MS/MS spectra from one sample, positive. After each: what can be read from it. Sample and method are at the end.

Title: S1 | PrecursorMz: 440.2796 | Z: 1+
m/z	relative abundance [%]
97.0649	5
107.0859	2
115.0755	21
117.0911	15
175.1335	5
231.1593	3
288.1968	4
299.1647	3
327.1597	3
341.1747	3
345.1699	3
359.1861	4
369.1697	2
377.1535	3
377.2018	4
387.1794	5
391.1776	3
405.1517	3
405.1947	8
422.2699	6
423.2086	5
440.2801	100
Neutral losses: H2O to 422.2699. Tentative composition C27H38NO4+. RT 7.1 min.

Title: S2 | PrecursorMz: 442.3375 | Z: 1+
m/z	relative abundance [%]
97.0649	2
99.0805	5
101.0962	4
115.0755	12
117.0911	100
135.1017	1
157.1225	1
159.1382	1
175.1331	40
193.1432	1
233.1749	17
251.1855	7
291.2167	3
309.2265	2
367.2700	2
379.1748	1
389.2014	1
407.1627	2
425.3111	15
Neutral losses: NH3 to 425.3111. Likely PPG (7), CC(O)COC(C)COC(C)COC(C)COC(C)COC(C)COC(C)CO (C21H44O8, [M+NH4]+). Class: Organooxygen compounds. RT 6.9 min.
Chance of each structure for C21H44O8 [M+NH4]+: PPG (7), CC(O)COC(C)COC(C)COC(C)COC(C)COC(C)COC(C)CO, p=0.76; CC(O)COCC(C)OCC(C)OCC(C)OCC(C)OCC(C)OCC(C)O, p=0.04; none of these, p=0.20

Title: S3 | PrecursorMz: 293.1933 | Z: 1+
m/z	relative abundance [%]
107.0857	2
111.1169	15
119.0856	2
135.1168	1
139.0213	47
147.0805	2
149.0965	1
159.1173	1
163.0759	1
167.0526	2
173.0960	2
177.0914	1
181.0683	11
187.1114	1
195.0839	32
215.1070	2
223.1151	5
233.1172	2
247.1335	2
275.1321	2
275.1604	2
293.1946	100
The ion is C18H29OS+. This scan alone may not settle the call. RT 7.2 min.

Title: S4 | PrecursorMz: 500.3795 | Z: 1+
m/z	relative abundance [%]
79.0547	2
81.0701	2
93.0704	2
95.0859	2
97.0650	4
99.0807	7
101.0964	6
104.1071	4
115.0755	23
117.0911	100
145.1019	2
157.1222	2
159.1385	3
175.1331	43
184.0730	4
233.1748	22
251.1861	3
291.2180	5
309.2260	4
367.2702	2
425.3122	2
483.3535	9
Likely PPG (8), CC(O)COC(C)COC(C)COC(C)COC(C)COC(C)COC(C)COC(C)CO (C24H50O9, [M+NH4]+). Class: Organooxygen compounds. RT 7.7 min.
Chance of each structure for C24H50O9 [M+NH4]+: PPG (8), CC(O)COC(C)COC(C)COC(C)COC(C)COC(C)COC(C)COC(C)CO, p=0.76; OCCCOCCCOCCCOCCCOCCCOCCCOCCCOCCCO, p=0.05; CC(O)COC(C)COC(C)COC(C)COCC(C)OCC(C)OCC(C)OCC(C)O, p=0.04; none of these, p=0.15

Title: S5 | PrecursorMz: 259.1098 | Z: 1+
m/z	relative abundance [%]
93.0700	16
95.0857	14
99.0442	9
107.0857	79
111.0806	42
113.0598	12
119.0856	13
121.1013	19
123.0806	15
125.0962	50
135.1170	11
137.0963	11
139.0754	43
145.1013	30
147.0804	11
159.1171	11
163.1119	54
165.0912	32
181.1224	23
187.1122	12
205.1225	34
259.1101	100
Low-mass fragments fit 165.0912 C10H13O2+, 163.1119 C11H15O+, 125.0962 C8H13O+, 111.0806 C7H11O+, 107.0857 C8H11+. Tentative formulas, best first: C12H20O4P+ (score 0.76, explains 91%); C13H20ClO3+ (score 0.18, explains 100%). The first would be C12H19O4P as [M+H]+. RT 7.5 min.

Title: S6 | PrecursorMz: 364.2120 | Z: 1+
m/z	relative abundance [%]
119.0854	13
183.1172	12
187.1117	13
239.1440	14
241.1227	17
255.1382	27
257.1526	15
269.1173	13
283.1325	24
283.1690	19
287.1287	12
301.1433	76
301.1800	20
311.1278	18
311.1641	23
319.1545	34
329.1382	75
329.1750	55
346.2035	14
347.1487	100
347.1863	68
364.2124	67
Neutral losses: NH3 to 347.1863, H2O + NH3 to 329.1750, C2H7N to 319.1545. Likely formula C20H26O5 ([M+NH4]+, ion C20H30NO5+). RT 6.9 min.

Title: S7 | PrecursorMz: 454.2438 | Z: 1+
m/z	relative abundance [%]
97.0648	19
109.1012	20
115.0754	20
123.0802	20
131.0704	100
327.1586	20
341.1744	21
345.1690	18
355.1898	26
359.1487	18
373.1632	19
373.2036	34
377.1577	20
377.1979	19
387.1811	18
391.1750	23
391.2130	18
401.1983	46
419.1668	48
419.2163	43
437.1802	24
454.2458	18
Tentative composition C23H36NO8+. RT 7.3 min.

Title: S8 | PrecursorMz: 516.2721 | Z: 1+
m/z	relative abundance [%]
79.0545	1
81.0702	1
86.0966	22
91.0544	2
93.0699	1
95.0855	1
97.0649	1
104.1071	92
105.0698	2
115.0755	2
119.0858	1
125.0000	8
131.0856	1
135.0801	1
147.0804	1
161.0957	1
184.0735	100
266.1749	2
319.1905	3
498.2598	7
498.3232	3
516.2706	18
A weak lead: LPC 17:5;O, C25H42NO8P, [M+H]+. RT 7.3 min.

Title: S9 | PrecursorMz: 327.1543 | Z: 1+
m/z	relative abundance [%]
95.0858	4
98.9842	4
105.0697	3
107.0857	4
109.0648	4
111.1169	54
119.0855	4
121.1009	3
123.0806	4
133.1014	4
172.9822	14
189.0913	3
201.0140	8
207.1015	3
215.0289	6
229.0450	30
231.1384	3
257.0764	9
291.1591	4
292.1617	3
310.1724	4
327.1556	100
Low-mass fragments fit 123.0806 C8H11O+, 119.0855 C9H11+, 111.1169 C8H15+, 109.0648 C7H9O+, 107.0857 C8H11+. RT 7.4 min.

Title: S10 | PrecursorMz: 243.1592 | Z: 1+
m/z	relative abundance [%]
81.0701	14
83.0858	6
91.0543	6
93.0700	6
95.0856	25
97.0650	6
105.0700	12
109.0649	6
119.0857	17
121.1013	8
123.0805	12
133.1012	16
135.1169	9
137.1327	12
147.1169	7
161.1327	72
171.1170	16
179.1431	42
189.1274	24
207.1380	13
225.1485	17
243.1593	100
Neutral losses: H2O to 225.1485, 2 H2O to 207.1380, 3 H2O to 189.1274, CH2O2 + H2O to 179.1431. A weak lead: FA 13:2;O2, C13H22O4, [M+H]+. RT 7.7 min.

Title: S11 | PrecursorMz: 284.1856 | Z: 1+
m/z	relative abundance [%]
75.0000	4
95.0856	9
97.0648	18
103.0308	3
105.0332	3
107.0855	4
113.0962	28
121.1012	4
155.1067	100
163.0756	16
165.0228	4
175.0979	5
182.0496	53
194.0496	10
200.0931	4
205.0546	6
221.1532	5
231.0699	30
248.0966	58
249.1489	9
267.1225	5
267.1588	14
Neutral losses: NH3 to 267.1588. Likely formula C15H22O4 ([M+NH4]+, ion C15H26NO4+). RT 7.5 min.

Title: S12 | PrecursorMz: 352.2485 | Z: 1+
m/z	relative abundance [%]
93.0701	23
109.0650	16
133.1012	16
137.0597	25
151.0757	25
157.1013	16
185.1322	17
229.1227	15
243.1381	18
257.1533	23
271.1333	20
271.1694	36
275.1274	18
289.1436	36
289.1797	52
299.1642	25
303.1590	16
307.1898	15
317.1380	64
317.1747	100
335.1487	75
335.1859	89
Neutral losses: C2H7N to 307.1898. Likely formula C20H30O4 ([M+NH4]+, ion C20H34NO4+). Some main peaks are unassigned, so the spectrum may be mixed. RT 7.8 min.

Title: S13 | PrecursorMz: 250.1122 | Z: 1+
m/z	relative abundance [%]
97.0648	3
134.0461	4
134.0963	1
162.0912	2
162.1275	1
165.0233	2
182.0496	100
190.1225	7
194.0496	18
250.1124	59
Neutral losses: C4H8 to 194.0496, C5H8 to 182.0496. Likely N-(3-methylbut-2-enyl)-2-methylsulfanyl-7H-purin-6-amine, CSc1nc(NCC=C(C)C)c2[nH]cnc2n1 (C11H15N5S, [M+H]+). Class: Imidazopyrimidines. RT 6.9 min.
Chance of each structure for C11H15N5S [M+H]+: N-(3-methylbut-2-enyl)-2-methylsulfanyl-7H-purin-6-amine, CSc1nc(NCC=C(C)C)c2[nH]cnc2n1, p=0.76; none of these, p=0.24

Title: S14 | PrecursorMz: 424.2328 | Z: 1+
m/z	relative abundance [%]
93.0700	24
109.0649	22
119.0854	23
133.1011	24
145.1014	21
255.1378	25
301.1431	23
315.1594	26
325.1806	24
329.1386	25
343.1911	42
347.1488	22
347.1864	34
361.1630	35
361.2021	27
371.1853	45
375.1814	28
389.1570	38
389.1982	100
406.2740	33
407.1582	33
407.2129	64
Likely formula C22H30O7 ([M+NH4]+, ion C22H34NO7+). RT 7.5 min.

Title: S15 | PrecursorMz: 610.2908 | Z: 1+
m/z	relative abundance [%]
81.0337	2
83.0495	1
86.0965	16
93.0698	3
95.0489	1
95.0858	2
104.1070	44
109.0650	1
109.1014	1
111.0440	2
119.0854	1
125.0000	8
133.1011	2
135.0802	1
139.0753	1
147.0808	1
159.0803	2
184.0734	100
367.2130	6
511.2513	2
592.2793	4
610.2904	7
Low-mass fragments fit 104.1070 C5H14NO+, 86.0965 C5H12N+. Commonly read as 104.1070 (choline), though other structures fit. RT 7.6 min.

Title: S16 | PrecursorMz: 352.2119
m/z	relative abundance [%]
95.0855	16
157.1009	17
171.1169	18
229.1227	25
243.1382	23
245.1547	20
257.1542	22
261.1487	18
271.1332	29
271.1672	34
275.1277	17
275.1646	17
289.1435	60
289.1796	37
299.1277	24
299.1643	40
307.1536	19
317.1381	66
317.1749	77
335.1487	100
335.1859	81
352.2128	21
Neutral losses: NH3 to 335.1859, H2O + NH3 to 317.1749, C2H7N to 307.1536, C3H9NO2 to 261.1487. Likely formula C19H26O5 ([M+NH4]+, ion C19H30NO5+). RT 7.3 min.

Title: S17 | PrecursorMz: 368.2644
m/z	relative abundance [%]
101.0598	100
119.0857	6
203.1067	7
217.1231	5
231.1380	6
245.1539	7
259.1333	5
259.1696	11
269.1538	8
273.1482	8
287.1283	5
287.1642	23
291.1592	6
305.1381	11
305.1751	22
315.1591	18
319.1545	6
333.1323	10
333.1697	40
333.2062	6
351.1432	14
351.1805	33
Likely formula C17H34O7 ([M+NH4]+, ion C17H38NO7+). Some main peaks are unassigned, so the spectrum may be mixed. RT 7.1 min.

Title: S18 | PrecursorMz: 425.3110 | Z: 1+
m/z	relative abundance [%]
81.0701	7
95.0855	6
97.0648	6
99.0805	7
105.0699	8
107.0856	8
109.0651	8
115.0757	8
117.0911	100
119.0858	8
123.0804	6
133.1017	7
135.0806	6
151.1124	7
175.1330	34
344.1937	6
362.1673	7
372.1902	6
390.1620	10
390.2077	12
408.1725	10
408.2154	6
[M+H]+ of C21H44O8; probably PPG (7), CC(O)COC(C)COC(C)COC(C)COC(C)COC(C)COC(C)CO or a near isomer. RT 6.9 min.
Chance of each structure for C21H44O8 [M+H]+: PPG (7), CC(O)COC(C)COC(C)COC(C)COC(C)COC(C)COC(C)CO, p=0.32; none of these, p=0.68

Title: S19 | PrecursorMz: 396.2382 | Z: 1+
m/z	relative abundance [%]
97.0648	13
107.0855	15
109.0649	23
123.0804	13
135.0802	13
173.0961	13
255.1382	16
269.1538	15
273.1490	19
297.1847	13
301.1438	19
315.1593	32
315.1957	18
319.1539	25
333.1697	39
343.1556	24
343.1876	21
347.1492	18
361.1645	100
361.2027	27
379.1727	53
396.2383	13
Likely formula C21H30O6 ([M+NH4]+, ion C21H34NO6+). RT 7.5 min.

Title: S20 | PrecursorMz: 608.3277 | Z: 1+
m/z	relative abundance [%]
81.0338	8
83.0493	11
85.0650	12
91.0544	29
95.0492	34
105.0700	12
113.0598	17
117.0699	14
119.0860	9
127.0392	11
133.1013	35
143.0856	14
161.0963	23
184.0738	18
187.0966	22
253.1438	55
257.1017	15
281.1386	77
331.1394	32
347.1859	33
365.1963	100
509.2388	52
Tentative composition C28H50NO13+. RT 7.4 min.

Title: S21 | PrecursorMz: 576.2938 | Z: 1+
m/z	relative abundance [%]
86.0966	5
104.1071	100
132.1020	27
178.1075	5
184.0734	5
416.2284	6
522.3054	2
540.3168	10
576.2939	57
Neutral losses: HCl to 540.3168. Low-mass fragments fit 132.1020 C6H14NO2+, 104.1071 C5H14NO+, 86.0966 C5H12N+. Commonly read as 104.1071 (choline), though other structures fit. RT 7.1 min.

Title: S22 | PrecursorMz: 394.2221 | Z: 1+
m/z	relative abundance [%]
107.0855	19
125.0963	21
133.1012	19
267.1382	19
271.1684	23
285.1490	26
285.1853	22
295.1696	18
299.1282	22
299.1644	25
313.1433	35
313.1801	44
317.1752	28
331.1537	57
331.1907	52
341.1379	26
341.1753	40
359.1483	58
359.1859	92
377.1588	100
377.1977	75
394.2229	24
Neutral losses: H2O + NH3 to 359.1859. Likely formula C21H28O6 ([M+NH4]+, ion C21H32NO6+). RT 7.2 min.

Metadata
Source given for the study: Ocean Environmental Samples
MS platform: Q Exactive
Study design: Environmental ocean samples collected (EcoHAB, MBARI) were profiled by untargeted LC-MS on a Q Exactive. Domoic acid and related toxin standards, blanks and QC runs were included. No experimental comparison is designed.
Method: Q Exactive
Project: 220420 EcoHABMBARI0421 EnvMetabOrbi
